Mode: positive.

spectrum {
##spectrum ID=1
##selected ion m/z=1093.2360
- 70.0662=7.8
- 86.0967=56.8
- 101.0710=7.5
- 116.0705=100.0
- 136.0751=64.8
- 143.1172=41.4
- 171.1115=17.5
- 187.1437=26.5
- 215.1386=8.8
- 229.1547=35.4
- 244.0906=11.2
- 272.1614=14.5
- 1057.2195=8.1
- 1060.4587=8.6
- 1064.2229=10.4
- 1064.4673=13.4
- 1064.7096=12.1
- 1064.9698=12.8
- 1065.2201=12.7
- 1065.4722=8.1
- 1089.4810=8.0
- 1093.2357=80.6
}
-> Low-mass fragments fit 116.0705 C5H10NO2+, 101.0710 C4H9N2O+, 86.0967 C5H12N+, 70.0662 C4H8N+. Commonly read as 86.0967 (leucine or isoleucine immonium), though other structures fit. Observed at 5.3 min.

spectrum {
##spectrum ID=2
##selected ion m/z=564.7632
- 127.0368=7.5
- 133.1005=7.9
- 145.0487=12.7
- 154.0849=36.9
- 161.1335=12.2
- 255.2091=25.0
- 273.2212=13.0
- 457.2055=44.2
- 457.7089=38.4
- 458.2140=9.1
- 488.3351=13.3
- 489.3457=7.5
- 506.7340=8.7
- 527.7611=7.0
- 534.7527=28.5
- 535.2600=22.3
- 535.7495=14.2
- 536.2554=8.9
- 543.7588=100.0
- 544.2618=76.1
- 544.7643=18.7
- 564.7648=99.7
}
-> Precursor loses CH2O to 534.7527. Low-mass fragments fit 133.1005 C10H13+. Observed at 4.5 min.

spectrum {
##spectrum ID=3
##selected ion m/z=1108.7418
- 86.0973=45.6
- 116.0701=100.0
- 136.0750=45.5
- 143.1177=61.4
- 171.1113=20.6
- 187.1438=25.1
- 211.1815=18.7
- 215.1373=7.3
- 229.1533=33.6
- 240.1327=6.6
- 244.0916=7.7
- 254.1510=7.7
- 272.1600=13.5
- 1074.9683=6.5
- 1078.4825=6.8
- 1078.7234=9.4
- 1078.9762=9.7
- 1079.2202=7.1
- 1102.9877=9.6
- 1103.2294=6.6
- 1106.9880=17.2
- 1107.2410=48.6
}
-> Low-mass fragments fit 116.0701 C5H10NO2+, 86.0973 C5H12N+. Commonly read as 86.0973 (leucine or isoleucine immonium), though other structures fit. Observed at 5.3 min.

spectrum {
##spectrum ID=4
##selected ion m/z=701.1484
- 135.0426=8.7 C8H7O2+
- 145.0282=9.3 C9H5O2+
- 163.0380=100.0 C9H7O3+
- 164.0422=12.7
- 185.0214=11.6
- 237.0050=6.9
- 255.0197=5.6
- 273.0266=5.2
- 319.0815=5.0 C16H15O7+
- 341.0624=9.3
- 359.0741=10.5
- 375.0370=3.8
- 377.0847=26.1
- 378.0862=4.3
- 499.1255=5.6 C25H23O11+
- 521.1064=30.4
- 522.1100=6.6
- 539.1161=61.0
- 540.1191=19.1
- 541.1234=4.2
- 555.0811=5.8
- 701.1486=82.9 C34H30NaO15+ (precursor)
}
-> Tentatively 3,4,5-tricaffeoylquinic acid, O=C(C=Cc1ccc(O)c(O)c1)OC1CC(O)(C(=O)O)CC(OC(=O)C=Cc2ccc(O)c(O)c2)C1OC(=O)C=Cc1ccc(O)c(O)c1 (C34H30O15, [M+Na]+). Likely class: Organooxygen compounds. Observed at 4.6 min.
Possible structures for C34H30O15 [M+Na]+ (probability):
52% 3,4,5-tricaffeoylquinic acid, O=C(C=Cc1ccc(O)c(O)c1)OC1CC(O)(C(=O)O)CC(OC(=O)C=Cc2ccc(O)c(O)c2)C1OC(=O)C=Cc1ccc(O)c(O)c1
11% 1,3,5-Tricaffeoylquinic acid, O=C(C=Cc1ccc(O)c(O)c1)OC1CC(OC(=O)C=Cc2ccc(O)c(O)c2)(C(=O)O)CC(OC(=O)C=Cc2ccc(O)c(O)c2)C1O
5% O=C(C=Cc1ccc(O)c(O)c1)OC1CC(OC(=O)C=Cc2ccc(O)c(O)c2)(C(=O)O)CC(O)C1OC(=O)C=Cc1ccc(O)c(O)c1
5% O=C(C=Cc1ccc(O)c(O)c1)OC1CCC(O)(C(=O)O)C(OC(=O)C=Cc2ccc(O)c(O)c2)C1OC(=O)C=Cc1ccc(O)c(O)c1
27% other

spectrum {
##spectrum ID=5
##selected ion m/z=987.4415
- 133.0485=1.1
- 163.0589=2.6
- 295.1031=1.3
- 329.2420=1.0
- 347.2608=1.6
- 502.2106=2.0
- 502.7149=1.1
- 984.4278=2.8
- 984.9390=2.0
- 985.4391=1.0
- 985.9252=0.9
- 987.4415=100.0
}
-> Best ion formula, uncertain: C45H72NaO22+. This scan alone may not settle the call. Observed at 4.9 min.

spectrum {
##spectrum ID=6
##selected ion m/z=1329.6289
- 127.0392=4.1 C6H7O3+
- 133.0480=7.6 C5H9O4+
- 145.0493=12.6 C6H9O4+
- 163.0596=20.3 C6H11O5+
- 241.0702=4.3 C11H13O6+
- 259.0795=7.4 C11H15O7+
- 273.2222=6.9 C19H29O+
- 295.1008=25.1 C11H19O9+
- 325.1123=16.2 C12H21O10+
- 397.3082=9.7 C27H41O2+
- 399.3253=13.3 C27H43O2+
- 415.3208=60.6 C27H43O3+
- 416.3237=15.6
- 417.3356=100.0 C27H45O3+
- 418.3404=28.8
- 419.3454=4.0
- 457.1560=4.3
- 577.3735=14.7
- 578.3777=4.4
- 579.3885=36.9
- 580.3922=12.3
- 711.4294=4.1
}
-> Best ion formula, uncertain: C61H101O31+. Observed at 4.4 min.

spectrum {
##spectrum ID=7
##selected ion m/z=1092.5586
- 97.0303=3.6
- 127.0352=4.0
- 133.0470=4.3
- 145.0472=10.2
- 149.0961=5.8 C10H13O+
- 163.0598=9.2 C6H11O5+
- 166.1208=2.6
- 255.2087=9.4 C19H27+
- 273.2242=5.5
- 295.0997=4.2 C11H19O9+
- 325.1076=3.1
- 367.2975=3.5
- 385.3086=2.8
- 414.3372=4.1 C27H44NO2+
- 435.2765=4.2
- 1003.5243=3.3
- 1032.5371=99.4 C50H82NO21+
- 1033.5426=54.0
- 1034.5477=14.5
- 1035.5454=5.9
- 1074.5487=5.0 C52H84NO22+
- 1092.5565=100.0 C52H86NO23+ (precursor)
}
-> Best ion formula, uncertain: C52H86NO23+. Observed at 4.5 min.
Possible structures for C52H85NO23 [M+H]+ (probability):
40% CC(=O)OC1CC(C)CNC12OC1CC3C4CCC5CC(OC6OC(CO)C(OC7OC(CO)C(O)C(OC8OCC(O)C(O)C8O)C7OC7OC(CO)C(O)C(O)C7O)C(O)C6O)CCC5(C)C4CCC3(C)C1C2C
60% other

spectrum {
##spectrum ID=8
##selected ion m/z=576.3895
- 85.0304=1.3
- 114.0913=1.5 C6H12NO+
- 133.0999=1.2 C10H13+
- 145.0484=2.3 C6H9O4+
- 147.1169=2.1 C11H15+
- 149.0947=1.6 C10H13O+
- 159.1178=1.8
- 161.1325=7.8 C12H17+
- 163.0560=1.4
- 253.1972=1.3
- 255.2100=18.2 C19H27+
- 256.2134=4.0
- 273.2202=1.7 C19H29O+
- 414.3339=2.2 C27H44NO2+
- 415.3391=1.4 C24H47O5+
- 435.2718=6.0 C25H39O6+
- 436.2753=1.9
- 474.3591=1.4 C29H48NO4+
- 558.3782=1.6 C33H52NO6+
- 560.3947=8.2
- 561.3987=2.7
- 576.3898=100.0
}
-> C33H54NO7+; most likely C33H53NO7 as [M+H]+. No structure assigned. Likely class: Steroids and steroid derivatives. Observed at 4.5 min.
Possible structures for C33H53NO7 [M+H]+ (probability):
23% 3beta-{O-glucopyranosyloxy}-22alphaN-spirosol-5-ene, CC1CCC2(NC1)OC1CC3C4CC=C5CC(OC6OC(CO)C(O)C(O)C6O)CCC5(C)C4CCC3(C)C1C2C
77% other

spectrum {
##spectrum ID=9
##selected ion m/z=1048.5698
- 145.0455=1.3
- 163.0581=1.3
- 255.2114=1.0 C19H27+
- 273.2212=1.1 C19H29O+
- 412.3588=1.0 C28H46NO+
- 430.3683=2.1 C28H48NO2+
- 592.4190=2.1 C34H58NO7+
- 1048.5704=100.0 C51H86NO21+ (precursor)
}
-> C51H86NO21+; most likely C51H85NO21 as [M+H]+. No structure assigned. Likely class: Steroids and steroid derivatives. Observed at 4.7 min.
Possible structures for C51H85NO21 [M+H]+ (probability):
13% CC1CCC2(OC3CC4C5CCC6CC(OC7OC(CO)C(OC8OC(CO)C(O)C(OC9OCC(O)C(O)C9O)C8OC8OC(CO)C(O)C(O)C8O)C(O)C7O)CCC6(C)C5CCC4(C)C3C2C)N(C)C1 (in silico)
87% other

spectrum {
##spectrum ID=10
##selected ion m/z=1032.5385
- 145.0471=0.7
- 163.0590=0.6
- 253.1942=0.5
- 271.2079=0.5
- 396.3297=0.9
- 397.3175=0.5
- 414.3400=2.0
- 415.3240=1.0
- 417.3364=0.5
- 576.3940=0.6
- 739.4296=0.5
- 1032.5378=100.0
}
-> Best ion formula, uncertain: C50H82NO21+. This scan alone may not settle the call. Observed at 4.5 min.

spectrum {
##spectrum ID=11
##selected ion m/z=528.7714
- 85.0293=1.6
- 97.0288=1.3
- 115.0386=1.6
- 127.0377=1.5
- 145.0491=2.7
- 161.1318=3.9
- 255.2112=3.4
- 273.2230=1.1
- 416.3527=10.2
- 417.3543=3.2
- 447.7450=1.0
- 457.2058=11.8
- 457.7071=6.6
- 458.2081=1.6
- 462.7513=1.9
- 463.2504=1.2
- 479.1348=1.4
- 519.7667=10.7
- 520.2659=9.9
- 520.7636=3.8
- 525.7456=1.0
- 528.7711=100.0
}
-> Low-mass fragments fit 161.1318 C12H17+, 115.0386 C5H7O3+, 97.0288 C5H5O2+, 85.0293 C4H5O2+. Observed at 4.5 min.

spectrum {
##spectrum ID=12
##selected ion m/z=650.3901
- 145.1006=2.3 C11H13+
- 147.1171=4.9 C11H15+
- 154.0863=23.2 C8H12NO2+
- 156.0998=2.6
- 159.1189=3.8
- 161.1331=8.4 C12H17+
- 255.2105=34.3 C19H27+
- 256.2132=7.4
- 257.2268=4.3 C19H29+
- 273.2205=8.4 C19H29O+
- 435.2749=12.1 C25H39O6+
- 436.2762=4.3
- 457.7044=2.1
- 590.3688=10.7 C33H52NO8+
- 591.3718=3.6
- 592.3817=2.2 C33H54NO8+
- 608.3796=40.7 C33H54NO9+
- 609.3862=16.2
- 610.3841=3.2
- 632.3785=10.8 C35H54NO9+
- 633.3843=3.5
- 650.3904=100.0 C35H56NO10+ (precursor)
}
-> Best ion formula, uncertain: C35H56NO10+. Observed at 4.5 min.

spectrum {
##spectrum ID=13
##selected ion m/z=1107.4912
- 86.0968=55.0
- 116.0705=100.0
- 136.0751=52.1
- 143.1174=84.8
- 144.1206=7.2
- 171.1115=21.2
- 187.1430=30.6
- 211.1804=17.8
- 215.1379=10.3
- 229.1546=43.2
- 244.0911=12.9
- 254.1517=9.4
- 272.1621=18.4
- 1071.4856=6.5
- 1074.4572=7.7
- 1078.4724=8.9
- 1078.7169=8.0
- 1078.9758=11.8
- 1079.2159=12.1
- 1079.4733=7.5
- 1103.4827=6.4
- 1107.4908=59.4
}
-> Low-mass fragments fit 116.0705 C5H10NO2+, 86.0968 C5H12N+. Commonly read as 86.0968 (leucine or isoleucine immonium), though other structures fit. Observed at 5.3 min.

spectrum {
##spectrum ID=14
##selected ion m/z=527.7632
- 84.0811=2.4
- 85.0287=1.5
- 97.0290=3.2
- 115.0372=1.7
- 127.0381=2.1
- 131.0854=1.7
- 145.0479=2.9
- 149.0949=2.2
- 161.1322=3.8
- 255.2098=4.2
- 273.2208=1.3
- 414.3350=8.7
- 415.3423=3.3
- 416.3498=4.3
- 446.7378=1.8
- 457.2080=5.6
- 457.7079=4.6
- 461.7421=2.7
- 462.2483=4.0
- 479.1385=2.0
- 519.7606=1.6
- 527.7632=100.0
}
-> Low-mass fragments fit 161.1322 C12H17+, 131.0854 C10H11+, 97.0290 C5H5O2+, 85.0287 C4H5O2+, 84.0811 C5H10N+. Commonly read as 84.0811 (lysine or pipecolate immonium), though other structures fit. Observed at 4.5 min.

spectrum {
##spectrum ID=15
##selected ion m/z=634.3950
- 145.0503=6.7 C6H9O4+
- 149.0949=19.6 C10H13O+
- 161.1301=9.4
- 253.1948=28.0 C19H25+
- 254.1984=9.3
- 255.2092=25.3 C19H27+
- 271.2058=15.9 C19H27O+
- 433.2579=15.3 C25H37O6+
- 435.2765=22.5
- 545.3444=12.8 C32H49O7+
- 547.3679=21.0
- 548.3780=7.8
- 556.3685=7.4
- 574.3736=95.7 C33H52NO7+
- 575.3782=26.1
- 576.3879=100.0 C33H54NO7+
- 577.3951=27.4
- 578.3978=6.2
- 608.7969=8.8
- 616.3814=12.6 C35H54NO8+
- 618.4083=7.8
- 634.3989=36.9 C35H56NO9+ (precursor)
}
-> C35H56NO9+; most likely C35H55NO9 as [M+H]+. No structure assigned. Observed at 4.4 min.
Possible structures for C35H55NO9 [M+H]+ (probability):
15% CC(=O)OC1CC(C)CNC12OC1CC3C4CC=C5CC(OC6OC(CO)C(O)C(O)C6O)CCC5(C)C4CCC3(C)C1C2C (in silico)
85% other

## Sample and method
Organism or sample type: Solanum lycopersicum
Instrument: maXis
Material: tomato fruit
Treatment: fresh
Strain: cherry tomato
Method: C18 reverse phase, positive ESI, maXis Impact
Organic: yes
Extract: ethanol-water (19:1)
Setting: Grocery Store
Study: Sytem wide MS class 2018 Food group 2 tomato
